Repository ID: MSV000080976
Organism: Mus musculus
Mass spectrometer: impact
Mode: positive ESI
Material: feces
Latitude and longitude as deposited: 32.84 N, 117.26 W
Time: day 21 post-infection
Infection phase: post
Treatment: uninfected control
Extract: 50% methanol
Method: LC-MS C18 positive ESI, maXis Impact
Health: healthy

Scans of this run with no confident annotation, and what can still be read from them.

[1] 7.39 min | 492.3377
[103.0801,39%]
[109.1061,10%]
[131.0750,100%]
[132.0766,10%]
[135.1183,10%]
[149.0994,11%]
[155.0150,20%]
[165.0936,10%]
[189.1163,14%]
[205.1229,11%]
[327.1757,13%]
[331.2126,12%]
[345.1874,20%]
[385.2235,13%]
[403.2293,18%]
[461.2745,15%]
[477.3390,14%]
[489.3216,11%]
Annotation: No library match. No confident formula. Low-mass fragments fit 135.1183 C10H15+.

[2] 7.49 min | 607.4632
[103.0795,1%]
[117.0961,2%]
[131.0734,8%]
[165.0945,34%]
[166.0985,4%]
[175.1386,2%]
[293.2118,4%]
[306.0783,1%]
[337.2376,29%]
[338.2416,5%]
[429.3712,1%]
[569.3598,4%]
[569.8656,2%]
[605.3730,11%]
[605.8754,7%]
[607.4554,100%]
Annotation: Tentative composition C34H64NaO7+. A better scan would help confirm this.

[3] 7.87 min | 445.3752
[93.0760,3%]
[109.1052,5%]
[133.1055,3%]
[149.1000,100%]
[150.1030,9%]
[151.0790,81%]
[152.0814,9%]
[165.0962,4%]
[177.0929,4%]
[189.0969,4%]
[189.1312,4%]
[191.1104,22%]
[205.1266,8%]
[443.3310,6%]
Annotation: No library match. Tentative formulas, best first: C26H53O3S+ 0.27.

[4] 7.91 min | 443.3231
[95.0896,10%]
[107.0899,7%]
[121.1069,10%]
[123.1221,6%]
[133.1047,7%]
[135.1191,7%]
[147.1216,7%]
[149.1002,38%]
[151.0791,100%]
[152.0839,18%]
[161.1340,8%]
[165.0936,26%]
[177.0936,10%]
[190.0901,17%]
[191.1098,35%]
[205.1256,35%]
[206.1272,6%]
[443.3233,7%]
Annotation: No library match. No confident formula. Low-mass fragments fit 161.1340 C12H17+, 135.1191 C10H15+.

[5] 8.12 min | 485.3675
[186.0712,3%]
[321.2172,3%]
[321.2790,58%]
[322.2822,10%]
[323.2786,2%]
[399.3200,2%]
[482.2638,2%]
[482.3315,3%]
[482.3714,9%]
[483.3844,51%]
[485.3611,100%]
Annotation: Tentative composition C29H50NaO4+. This ion alone may not settle the call.

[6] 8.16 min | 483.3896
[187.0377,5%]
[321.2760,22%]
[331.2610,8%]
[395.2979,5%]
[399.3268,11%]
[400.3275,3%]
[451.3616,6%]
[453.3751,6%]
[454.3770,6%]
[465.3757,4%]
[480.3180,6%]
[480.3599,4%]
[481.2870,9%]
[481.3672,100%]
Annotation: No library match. Tentative formulas, best first: C32H51O3+ 0.48.

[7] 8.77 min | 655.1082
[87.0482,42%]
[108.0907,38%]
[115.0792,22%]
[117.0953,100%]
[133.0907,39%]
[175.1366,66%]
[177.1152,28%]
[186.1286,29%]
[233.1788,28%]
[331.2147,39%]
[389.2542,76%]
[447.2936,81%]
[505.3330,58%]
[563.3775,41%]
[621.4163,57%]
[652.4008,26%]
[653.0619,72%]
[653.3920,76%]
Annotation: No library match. No confident formula.

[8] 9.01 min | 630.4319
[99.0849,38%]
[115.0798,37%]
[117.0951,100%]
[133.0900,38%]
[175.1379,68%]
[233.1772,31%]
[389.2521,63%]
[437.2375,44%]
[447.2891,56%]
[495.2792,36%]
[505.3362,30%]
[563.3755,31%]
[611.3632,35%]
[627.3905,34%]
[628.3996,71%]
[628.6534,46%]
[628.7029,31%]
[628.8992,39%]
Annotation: Reads as siloxane background ion. A better scan would help confirm this. (p = 0.93)
